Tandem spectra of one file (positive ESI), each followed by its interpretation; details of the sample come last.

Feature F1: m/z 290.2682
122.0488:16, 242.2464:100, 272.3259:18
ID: Likely formula C16H35NO3 ([M+H]+, ion C16H36NO3+). Retention time: 316 s.
Candidates for C16H32O3 [M+NH4]+, with the chance of each: 16-hydroxypalmitic acid, O=C(O)CCCCCCCCCCCCCCCO: 0.15; hydroxyhexadecanoate, CCCCCCCCCCCCCCC(O)C(=O)O: 0.04; other: 0.81
Assigned peaks: 242.2464: C15H32NO+ (CH4O2 lost)

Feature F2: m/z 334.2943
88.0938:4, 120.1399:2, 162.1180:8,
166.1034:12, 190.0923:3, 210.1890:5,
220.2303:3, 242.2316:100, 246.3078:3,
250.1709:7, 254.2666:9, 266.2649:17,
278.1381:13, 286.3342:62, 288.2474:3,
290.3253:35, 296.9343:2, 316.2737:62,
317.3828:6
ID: Tentative composition C18H40NO4+. This scan alone may not settle the call. Retention time: 310 s.

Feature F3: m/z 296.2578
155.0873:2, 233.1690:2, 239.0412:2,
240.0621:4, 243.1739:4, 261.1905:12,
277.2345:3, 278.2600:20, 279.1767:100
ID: Composition C18H34NO2+; not identified further. This scan alone may not settle the call. Much of the strong signal is not assigned to this ion. Retention time: 312 s.

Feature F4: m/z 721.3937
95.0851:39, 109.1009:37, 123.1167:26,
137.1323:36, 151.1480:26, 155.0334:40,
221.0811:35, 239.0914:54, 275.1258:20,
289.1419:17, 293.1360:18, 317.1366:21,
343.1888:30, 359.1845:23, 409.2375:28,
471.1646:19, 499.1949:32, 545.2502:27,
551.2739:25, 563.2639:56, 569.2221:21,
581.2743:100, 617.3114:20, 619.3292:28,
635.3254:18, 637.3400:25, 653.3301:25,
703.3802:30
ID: Candidate ion formulas, none certain: C43H53N4O6+ (score 0.16, explains 100%). Losses from the precursor: C5H8 to 653.3301. By mass alone: 151.1480 C11H19+, 137.1323 C10H17+, 123.1167 C9H15+, 109.1009 C8H13+, 95.0851 C7H11+. Retention time: 310 s.

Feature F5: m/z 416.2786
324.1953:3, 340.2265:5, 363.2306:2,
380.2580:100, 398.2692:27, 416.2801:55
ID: Tentatively CC=C(C)C1C=CC2CC(C)CC(C)C2C1C(O)=C1C(=O)NC(CC(C)(C)O)C1=O (C25H37NO4, [M+H]+). Retention time: 312 s.
Candidates for C25H37NO4 [M+H]+, with the chance of each: CC=C(C)C1C=CC2CC(C)CC(C)C2C1C(O)=C1C(=O)NC(CC(C)(C)O)C1=O: 0.54; other: 0.46
Assigned peaks: 416.2801: precursor; 398.2692: C25H36NO3+ (H2O lost); 380.2580: C25H34NO2+ (2 H2O lost); 340.2265: C22H30NO2+ (C3H8O2 lost)

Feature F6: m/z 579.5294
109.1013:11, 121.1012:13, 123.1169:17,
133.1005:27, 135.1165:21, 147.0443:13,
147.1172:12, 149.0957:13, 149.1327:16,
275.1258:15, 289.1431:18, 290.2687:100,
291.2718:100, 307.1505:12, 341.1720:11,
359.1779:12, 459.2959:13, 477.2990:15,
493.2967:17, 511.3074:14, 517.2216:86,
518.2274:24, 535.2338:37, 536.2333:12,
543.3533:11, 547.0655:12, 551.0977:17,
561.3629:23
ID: The ion at 290.2687 would be the monomer if this is a proton-bound dimer. By mass alone: 149.1327 C11H17+, 149.0957 C10H13O+, 135.1165 C10H15+, 133.1005 C10H13+, 123.1169 C9H15+, 121.1012 C9H13+, 109.1013 C8H13+. Retention time: 320 s.

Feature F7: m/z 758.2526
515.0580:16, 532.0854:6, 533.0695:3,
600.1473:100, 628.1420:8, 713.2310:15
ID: Candidate ion formulas, none certain: C39H40N3O13+ (score 0.14, explains 100%). Losses from the precursor: CH3NO to 713.2310. Retention time: 308 s.

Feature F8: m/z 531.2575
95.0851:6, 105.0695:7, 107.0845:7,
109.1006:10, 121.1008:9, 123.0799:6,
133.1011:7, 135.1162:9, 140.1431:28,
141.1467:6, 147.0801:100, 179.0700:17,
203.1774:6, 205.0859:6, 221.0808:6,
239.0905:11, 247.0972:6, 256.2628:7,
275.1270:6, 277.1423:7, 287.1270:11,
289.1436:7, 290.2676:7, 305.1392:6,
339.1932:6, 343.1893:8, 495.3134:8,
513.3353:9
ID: By mass alone: 140.1431 C9H18N+, 135.1162 C10H15+, 133.1011 C10H13+, 123.0799 C8H11O+, 121.1008 C9H13+, 109.1006 C8H13+, 107.0845 C8H11+, 105.0695 C8H9+, 95.0851 C7H11+. Retention time: 322 s.

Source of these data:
Source given for the study: soil microbial community
Mass spectrometer: LTQ Orbitrap Velos Pro
Preparation in this study: Soil extracted with MPLEx (chloroform/methanol/water); lipid layer analysed by reversed-phase LC-MS/MS (CSH C18, 34 min gradient) on an LTQ Orbitrap Velos Pro, positive mode, HCD and CID.
Sample: time: 180 min after wet-up; method: LC-MS/MS positive mode, reversed-phase lipidomics; material: arid grassland soil; treatment: rewetting with water to 19% gravimetric water
Data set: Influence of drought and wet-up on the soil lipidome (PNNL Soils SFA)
Tags: soil lipidomics, drought, wet-up
Repository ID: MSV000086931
